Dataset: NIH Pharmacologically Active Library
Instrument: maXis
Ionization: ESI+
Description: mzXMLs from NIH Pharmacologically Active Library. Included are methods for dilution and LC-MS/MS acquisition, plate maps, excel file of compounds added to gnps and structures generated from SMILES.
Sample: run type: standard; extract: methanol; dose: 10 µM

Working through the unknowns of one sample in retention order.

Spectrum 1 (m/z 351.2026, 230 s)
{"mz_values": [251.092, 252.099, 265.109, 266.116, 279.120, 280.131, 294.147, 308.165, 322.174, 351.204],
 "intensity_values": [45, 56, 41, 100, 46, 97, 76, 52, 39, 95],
 "ann": ["", "C16H14NO2+", "", "C17H16NO2+", "", "C18H18NO2+", "C19H20NO2+", "C20H22NO2+", "", "precursor"]}
Identity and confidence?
Likely vinpocetine, CCOC(=O)C1=CC2(CC)CCCN3CCc4c(n1c1ccccc41)C32 or a close isomer (C22H26N2O2, [M+H]+).
Structure candidates for C22H26N2O2 [M+H]+, most likely first: vinpocetine, CCOC(=O)C1=CC2(CC)CCCN3CCc4c(n1c1ccccc41)C32 0.30; CCOC(=O)C1=CC2C(CC)CCN3CCc4c(n1c1ccccc41)C23 0.04; not listed 0.66

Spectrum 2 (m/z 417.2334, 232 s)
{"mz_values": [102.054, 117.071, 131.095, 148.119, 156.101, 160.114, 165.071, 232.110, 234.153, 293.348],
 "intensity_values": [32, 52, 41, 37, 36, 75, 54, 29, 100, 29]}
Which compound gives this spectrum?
Tentative composition C23H33N2O5+.

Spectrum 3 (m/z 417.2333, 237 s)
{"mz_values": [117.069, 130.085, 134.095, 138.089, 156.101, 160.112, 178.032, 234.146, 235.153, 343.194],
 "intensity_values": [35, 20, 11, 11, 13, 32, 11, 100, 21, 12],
 "ann": ["C9H9+", "C6H12NO2+", "C9H12N+", "", "C8H14NO2+", "C11H14N+", "", "C14H20NO2+", "", ""]}
Best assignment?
[M+H]+ of C23H32N2O5; a weak lead is ramipril, CCOC(=O)C(CCc1ccccc1)NC(C)C(=O)N1C(C(=O)O)CC2CCCC21 or something close to it.
Structure candidates for C23H32N2O5 [M+H]+, most likely first: ramipril, CCOC(=O)C(CCc1ccccc1)NC(C)C(=O)N1C(C(=O)O)CC2CCCC21 0.56; not listed 0.44

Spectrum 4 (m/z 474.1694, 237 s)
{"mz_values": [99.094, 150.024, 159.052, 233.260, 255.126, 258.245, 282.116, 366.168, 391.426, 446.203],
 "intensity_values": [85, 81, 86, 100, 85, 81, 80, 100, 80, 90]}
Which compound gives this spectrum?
Tentative composition C28H28NO4S+. A better scan would help confirm this.

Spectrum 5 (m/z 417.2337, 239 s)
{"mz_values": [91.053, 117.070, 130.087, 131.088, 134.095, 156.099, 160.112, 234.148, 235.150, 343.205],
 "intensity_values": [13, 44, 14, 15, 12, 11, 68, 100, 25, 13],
 "ann": ["C7H7+", "C9H9+", "C6H12NO2+", "", "C9H12N+", "", "C11H14N+", "C14H20NO2+", "", ""]}
Identity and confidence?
[M+H]+ of C23H32N2O5; a weak lead is ramipril, CCOC(=O)C(CCc1ccccc1)NC(C)C(=O)N1C(C(=O)O)CC2CCCC21 or something close to it.
Structure candidates for C23H32N2O5 [M+H]+, most likely first: ramipril, CCOC(=O)C(CCc1ccccc1)NC(C)C(=O)N1C(C(=O)O)CC2CCCC21 0.62; Zabicipril, CCOC(=O)C(CCc1ccccc1)NC(C)C(=O)N1C2CCC(CC2)C1C(=O)O 0.22; not listed 0.16

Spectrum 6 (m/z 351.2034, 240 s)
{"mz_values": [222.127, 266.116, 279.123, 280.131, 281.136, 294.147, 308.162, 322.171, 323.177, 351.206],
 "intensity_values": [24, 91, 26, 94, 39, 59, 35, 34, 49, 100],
 "ann": ["C16H16N+", "C17H16NO2+", "", "C18H18NO2+", "", "C19H20NO2+", "C20H22NO2+", "", "C20H23N2O2+", "precursor"]}
What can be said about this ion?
Likely vinpocetine, CCOC(=O)C1=CC2(CC)CCCN3CCc4c(n1c1ccccc41)C32 or a close isomer (C22H26N2O2, [M+H]+).
Structure candidates for C22H26N2O2 [M+H]+, most likely first: vinpocetine, CCOC(=O)C1=CC2(CC)CCCN3CCc4c(n1c1ccccc41)C32 0.30; CCOC(=O)C1=CC2C(CC)CCN3CCc4c(n1c1ccccc41)C23 0.04; not listed 0.66

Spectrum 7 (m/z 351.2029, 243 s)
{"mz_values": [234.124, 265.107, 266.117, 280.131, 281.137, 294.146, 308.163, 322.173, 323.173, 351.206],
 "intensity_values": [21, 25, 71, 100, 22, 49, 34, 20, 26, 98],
 "ann": ["", "", "C17H16NO2+", "C18H18NO2+", "", "C19H20NO2+", "C20H22NO2+", "", "C20H23N2O2+", "precursor"]}
What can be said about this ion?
Likely vinpocetine, CCOC(=O)C1=CC2(CC)CCCN3CCc4c(n1c1ccccc41)C32 or a close isomer (C22H26N2O2, [M+H]+).
Structure candidates for C22H26N2O2 [M+H]+, most likely first: vinpocetine, CCOC(=O)C1=CC2(CC)CCCN3CCc4c(n1c1ccccc41)C32 0.31; CCOC(=O)C1=CC2C(CC)CCN3CCc4c(n1c1ccccc41)C23 0.04; not listed 0.65

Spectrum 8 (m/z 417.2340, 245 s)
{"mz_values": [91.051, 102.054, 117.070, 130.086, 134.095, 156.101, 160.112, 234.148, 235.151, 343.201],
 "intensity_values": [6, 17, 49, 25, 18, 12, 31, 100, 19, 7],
 "ann": ["C2H7N2O2+", "C4H8NO2+", "C9H9+", "C6H12NO2+", "C9H12N+", "C8H14NO2+", "C11H14N+", "C14H20NO2+", "", "C20H27N2O3+"]}
Annotation?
[M+H]+ of C23H32N2O5; a weak lead is ramipril, CCOC(=O)C(CCc1ccccc1)NC(C)C(=O)N1C(C(=O)O)CC2CCCC21 or something close to it.
Structure candidates for C23H32N2O5 [M+H]+, most likely first: ramipril, CCOC(=O)C(CCc1ccccc1)NC(C)C(=O)N1C(C(=O)O)CC2CCCC21 0.64; Zabicipril, CCOC(=O)C(CCc1ccccc1)NC(C)C(=O)N1C2CCC(CC2)C1C(=O)O 0.22; not listed 0.14

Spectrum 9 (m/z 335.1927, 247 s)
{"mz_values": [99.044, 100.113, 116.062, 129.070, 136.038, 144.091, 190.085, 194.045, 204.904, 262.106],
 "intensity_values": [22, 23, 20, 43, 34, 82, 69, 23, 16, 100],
 "ann": ["C5H7O2+", "C6H14N+", "", "C10H9+", "C7H6NO2+", "", "C11H12NO2+", "C9H8NO4+", "", "C14H16NO4+"]}
Which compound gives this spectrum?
Tentatively Nitrocaramiphen, CCN(CC)CCOC(=O)C1(c2ccc([N+](=O)[O-])cc2)CCCC1 (C18H26N2O4, [M+H]+).
Structure candidates for C18H26N2O4 [M+H]+, most likely first: Nitrocaramiphen, CCN(CC)CCOC(=O)C1(c2ccc([N+](=O)[O-])cc2)CCCC1 0.63; not listed 0.37

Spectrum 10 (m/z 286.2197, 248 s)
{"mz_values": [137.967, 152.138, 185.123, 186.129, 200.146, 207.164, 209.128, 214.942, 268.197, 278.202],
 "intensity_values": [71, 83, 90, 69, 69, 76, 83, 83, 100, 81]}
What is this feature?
Tentative composition C19H28NO+. A better scan would help confirm this. Much of the strong signal is not assigned to this ion.

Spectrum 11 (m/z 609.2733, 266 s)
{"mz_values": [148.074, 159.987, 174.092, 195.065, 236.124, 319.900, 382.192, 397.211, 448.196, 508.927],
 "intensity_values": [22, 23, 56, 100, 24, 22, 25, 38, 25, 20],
 "ann": ["C9H10NO+", "C4H2NO6+", "C11H12NO+", "C10H11O4+", "", "", "", "", "C23H30NO8+", ""]}
What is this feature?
Tentatively Reserpine, COC(=O)C1C2CC3c4[nH]c5cc(OC)ccc5c4CCN3CC2CC(OC(=O)c2cc(OC)c(OC)c(OC)c2)C1OC (C33H40N2O9, [M+H]+).
Structure candidates for C33H40N2O9 [M+H]+, most likely first: Reserpine, COC(=O)C1C2CC3c4[nH]c5cc(OC)ccc5c4CCN3CC2CC(OC(=O)c2cc(OC)c(OC)c(OC)c2)C1OC 0.62; not listed 0.38

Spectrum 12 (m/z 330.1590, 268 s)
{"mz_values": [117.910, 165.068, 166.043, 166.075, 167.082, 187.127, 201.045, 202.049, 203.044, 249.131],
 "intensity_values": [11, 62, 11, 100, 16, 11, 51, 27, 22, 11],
 "ann": ["", "C13H9+", "C9H9ClN+", "", "", "", "C13H10Cl+", "", "", ""]}
Identity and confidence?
Tentatively cloperastine, Clc1ccc(C(OCCN2CCCCC2)c2ccccc2)cc1 (C20H24ClNO, [M+H]+).
Structure candidates for C20H24ClNO [M+H]+, most likely first: cloperastine, Clc1ccc(C(OCCN2CCCCC2)c2ccccc2)cc1 0.62; not listed 0.38

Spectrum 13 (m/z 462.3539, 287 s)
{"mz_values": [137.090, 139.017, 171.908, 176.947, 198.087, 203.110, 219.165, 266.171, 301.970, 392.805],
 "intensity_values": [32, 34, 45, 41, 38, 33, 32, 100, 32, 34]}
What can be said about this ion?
Tentative composition C28H48NO4+. A better scan would help confirm this. Much of the strong signal is not assigned to this ion.

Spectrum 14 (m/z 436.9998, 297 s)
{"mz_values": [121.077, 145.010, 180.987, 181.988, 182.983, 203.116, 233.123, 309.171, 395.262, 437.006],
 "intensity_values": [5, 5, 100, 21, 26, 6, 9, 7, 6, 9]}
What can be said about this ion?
Likely inorganic or metal-containing ion.

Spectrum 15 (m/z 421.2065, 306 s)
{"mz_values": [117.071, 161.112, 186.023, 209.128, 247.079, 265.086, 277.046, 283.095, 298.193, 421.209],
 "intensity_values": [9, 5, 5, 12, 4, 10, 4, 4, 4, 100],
 "ann": ["C9H9+", "", "", "", "", "", "C15H10NaO4+", "", "", "precursor"]}
What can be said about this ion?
Tentative composition C23H30N2NaO4+. Another ion of the same compound would help confirm this.

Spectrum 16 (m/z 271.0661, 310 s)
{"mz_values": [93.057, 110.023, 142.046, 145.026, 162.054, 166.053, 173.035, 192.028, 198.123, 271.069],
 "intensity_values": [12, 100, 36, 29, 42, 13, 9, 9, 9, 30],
 "ann": ["", "C5H4NO2+", "", "", "", "", "C9H5N2O2+", "C7H5F3NO2+", "", "precursor"]}
Identity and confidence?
Tentatively leflunomide, Cc1oncc1C(=O)Nc1ccc(C(F)(F)F)cc1 (C12H9F3N2O2, [M+H]+).
Structure candidates for C12H9F3N2O2 [M+H]+, most likely first: leflunomide, Cc1oncc1C(=O)Nc1ccc(C(F)(F)F)cc1 0.62; not listed 0.38

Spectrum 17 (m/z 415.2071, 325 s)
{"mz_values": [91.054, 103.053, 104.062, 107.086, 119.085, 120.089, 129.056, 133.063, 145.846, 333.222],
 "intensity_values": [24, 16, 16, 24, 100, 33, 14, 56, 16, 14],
 "ann": ["C7H7+", "", "", "C8H11+", "C9H11+", "", "C6H9O3+", "", "", ""]}
Best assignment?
Tentative composition C22H32NaO6+.

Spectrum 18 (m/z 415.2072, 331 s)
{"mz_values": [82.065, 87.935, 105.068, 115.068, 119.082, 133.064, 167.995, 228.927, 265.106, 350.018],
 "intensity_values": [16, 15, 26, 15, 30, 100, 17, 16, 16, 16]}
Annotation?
Tentative composition C22H32NaO6+. A better scan would help confirm this.

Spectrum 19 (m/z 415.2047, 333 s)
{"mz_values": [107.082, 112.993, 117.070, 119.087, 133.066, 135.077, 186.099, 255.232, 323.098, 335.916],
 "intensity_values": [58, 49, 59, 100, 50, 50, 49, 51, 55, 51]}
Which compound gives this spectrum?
Tentative composition C26H27N2O3+. A better scan would help confirm this. Much of the strong signal is not assigned to this ion.

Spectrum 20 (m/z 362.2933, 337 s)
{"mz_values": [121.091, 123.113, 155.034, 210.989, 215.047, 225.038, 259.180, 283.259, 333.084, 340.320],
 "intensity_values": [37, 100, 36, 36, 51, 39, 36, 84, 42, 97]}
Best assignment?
Tentative composition C19H40NO5+. A better scan would help confirm this. Much of the strong signal is not assigned to this ion.

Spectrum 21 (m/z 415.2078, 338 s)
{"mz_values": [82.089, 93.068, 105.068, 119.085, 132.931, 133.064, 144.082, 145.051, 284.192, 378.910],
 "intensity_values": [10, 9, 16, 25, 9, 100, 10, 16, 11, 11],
 "ann": ["", "", "", "C9H11+", "", "C9H9O+", "", "", "", ""]}
Which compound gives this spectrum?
Ion C22H32NaO6+, likely [M+Na]+ of C22H32O6; structure open. A better scan would help confirm this.
Structure candidates for C22H32O6 [M+Na]+, most likely first: CC(=O)OCC(=CC(=O)O)CCC1C(C=O)=CC(O)C2C(C)(C)CCCC12C 0.21; not listed 0.79

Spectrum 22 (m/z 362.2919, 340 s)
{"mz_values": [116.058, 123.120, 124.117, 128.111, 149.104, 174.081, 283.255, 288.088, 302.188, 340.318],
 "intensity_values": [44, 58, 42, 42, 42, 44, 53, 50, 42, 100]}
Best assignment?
Tentative composition C19H40NO5+. A better scan would help confirm this. Much of the strong signal is not assigned to this ion.

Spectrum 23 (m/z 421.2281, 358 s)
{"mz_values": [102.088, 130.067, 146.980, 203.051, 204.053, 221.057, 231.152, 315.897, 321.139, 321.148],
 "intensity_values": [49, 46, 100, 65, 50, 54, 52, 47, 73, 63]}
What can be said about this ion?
Tentatively Tri(butoxyethyl)phosphate, CCCCOCCOP(=O)(OCCOCCCC)OCCOCCCC (C18H39O7P, [M+Na]+).

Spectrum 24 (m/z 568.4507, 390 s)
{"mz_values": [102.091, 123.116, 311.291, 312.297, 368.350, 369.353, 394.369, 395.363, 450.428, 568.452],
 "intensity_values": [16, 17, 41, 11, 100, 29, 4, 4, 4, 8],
 "ann": ["C5H12NO+", "C9H15+", "C20H39O2+", "", "C23H46NO2+", "", "", "", "", "precursor"]}
Identity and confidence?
Ion C33H62NO6+, likely [M+H]+ of C33H61NO6; structure open.
Structure candidates for C33H61NO6 [M+H]+, most likely first: CCCCCCCCCCCCCCCCCC(=O)OCCN1C(C)(C)CC(OC(=O)CCC(=O)O)CC1(C)C (in silico) 0.21; not listed 0.79

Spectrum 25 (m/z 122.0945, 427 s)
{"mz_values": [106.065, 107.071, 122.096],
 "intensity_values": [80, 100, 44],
 "ann": ["C7H8N+", "", "precursor"]}
What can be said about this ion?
Tentatively N,N-Dimethylaniline, CN(C)c1ccccc1 (C8H11N, [M+H]+).
Structure candidates for C8H11N [M+H]+, most likely first: N,N-Dimethylaniline, CN(C)c1ccccc1 0.58; 2,4,6-Trimethylpyridine, Cc1cc(C)nc(C)c1 0.05; not listed 0.37

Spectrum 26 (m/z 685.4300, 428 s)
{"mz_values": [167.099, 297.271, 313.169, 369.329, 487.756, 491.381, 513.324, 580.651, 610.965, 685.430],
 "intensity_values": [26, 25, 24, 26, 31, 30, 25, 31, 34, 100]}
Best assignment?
Tentative composition C42H63NaO4P+. Another ion of the same compound would help confirm this.

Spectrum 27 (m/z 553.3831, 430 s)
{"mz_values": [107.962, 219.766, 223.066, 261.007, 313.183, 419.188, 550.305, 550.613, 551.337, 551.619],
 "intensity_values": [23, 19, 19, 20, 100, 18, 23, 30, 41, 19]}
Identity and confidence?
Tentative composition C33H54NaO5+. A better scan would help confirm this. Much of the strong signal is not assigned to this ion.

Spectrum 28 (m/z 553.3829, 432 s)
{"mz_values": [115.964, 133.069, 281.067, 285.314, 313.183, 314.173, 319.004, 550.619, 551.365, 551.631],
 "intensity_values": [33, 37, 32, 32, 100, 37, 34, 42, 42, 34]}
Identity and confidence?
Tentative composition C33H54NaO5+. A better scan would help confirm this. Much of the strong signal is not assigned to this ion.

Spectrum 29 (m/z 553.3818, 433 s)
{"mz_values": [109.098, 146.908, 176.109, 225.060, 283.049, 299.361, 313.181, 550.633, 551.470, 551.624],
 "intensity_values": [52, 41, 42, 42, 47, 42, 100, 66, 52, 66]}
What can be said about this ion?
Tentative composition C33H54NaO5+. A better scan would help confirm this. Much of the strong signal is not assigned to this ion.

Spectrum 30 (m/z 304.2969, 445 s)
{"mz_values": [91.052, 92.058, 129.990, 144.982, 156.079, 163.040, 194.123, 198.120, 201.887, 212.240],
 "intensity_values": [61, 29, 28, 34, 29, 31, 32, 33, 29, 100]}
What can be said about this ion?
Tentative composition C21H38N+. Much of the strong signal is not assigned to this ion.

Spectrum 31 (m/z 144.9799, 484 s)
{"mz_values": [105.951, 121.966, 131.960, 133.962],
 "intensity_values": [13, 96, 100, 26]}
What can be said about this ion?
Likely inorganic or metal-containing ion. A better scan would help confirm this.

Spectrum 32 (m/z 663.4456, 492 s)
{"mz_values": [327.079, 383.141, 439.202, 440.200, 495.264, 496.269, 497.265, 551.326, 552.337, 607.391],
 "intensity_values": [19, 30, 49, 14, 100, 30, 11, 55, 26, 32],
 "ann": ["", "C22H24O4P+", "C26H32O4P+", "", "C30H40O4P+", "", "", "C34H48O4P+", "", "C38H56O4P+"]}
What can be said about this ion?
[M+H]+ of C42H63O4P, probably Tris(2,4-di-tert-butylphenyl)phosphate, CC(C)(C)c1ccc(OP(=O)(Oc2ccc(C(C)(C)C)cc2C(C)(C)C)Oc2ccc(C(C)(C)C)cc2C(C)(C)C)c(C(C)(C)C)c1.
Structure candidates for C42H63O4P [M+H]+, most likely first: Tris(2,4-di-tert-butylphenyl)phosphate, CC(C)(C)c1ccc(OP(=O)(Oc2ccc(C(C)(C)C)cc2C(C)(C)C)Oc2ccc(C(C)(C)C)cc2C(C)(C)C)c(C(C)(C)C)c1 0.81; not listed 0.19

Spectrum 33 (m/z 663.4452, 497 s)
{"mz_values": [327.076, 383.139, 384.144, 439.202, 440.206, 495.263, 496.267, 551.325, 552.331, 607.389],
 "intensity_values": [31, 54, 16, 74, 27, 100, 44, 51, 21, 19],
 "ann": ["C18H16O4P+", "C22H24O4P+", "", "C26H32O4P+", "", "C30H40O4P+", "", "C34H48O4P+", "", "C38H56O4P+"]}
Identity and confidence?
[M+H]+ of C42H63O4P, probably Tris(2,4-di-tert-butylphenyl)phosphate, CC(C)(C)c1ccc(OP(=O)(Oc2ccc(C(C)(C)C)cc2C(C)(C)C)Oc2ccc(C(C)(C)C)cc2C(C)(C)C)c(C(C)(C)C)c1.
Structure candidates for C42H63O4P [M+H]+, most likely first: Tris(2,4-di-tert-butylphenyl)phosphate, CC(C)(C)c1ccc(OP(=O)(Oc2ccc(C(C)(C)C)cc2C(C)(C)C)Oc2ccc(C(C)(C)C)cc2C(C)(C)C)c(C(C)(C)C)c1 0.82; not listed 0.18

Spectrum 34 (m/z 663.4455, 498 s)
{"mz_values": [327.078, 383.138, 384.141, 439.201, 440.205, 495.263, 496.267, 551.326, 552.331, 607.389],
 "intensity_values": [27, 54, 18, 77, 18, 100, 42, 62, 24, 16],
 "ann": ["", "C22H24O4P+", "", "C26H32O4P+", "", "C30H40O4P+", "", "C34H48O4P+", "", "C38H56O4P+"]}
Annotation?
[M+H]+ of C42H63O4P, probably Tris(2,4-di-tert-butylphenyl)phosphate, CC(C)(C)c1ccc(OP(=O)(Oc2ccc(C(C)(C)C)cc2C(C)(C)C)Oc2ccc(C(C)(C)C)cc2C(C)(C)C)c(C(C)(C)C)c1. Likely class: Organic phosphoric acids and derivatives.
Structure candidates for C42H63O4P [M+H]+, most likely first: Tris(2,4-di-tert-butylphenyl)phosphate, CC(C)(C)c1ccc(OP(=O)(Oc2ccc(C(C)(C)C)cc2C(C)(C)C)Oc2ccc(C(C)(C)C)cc2C(C)(C)C)c(C(C)(C)C)c1 0.83; not listed 0.17
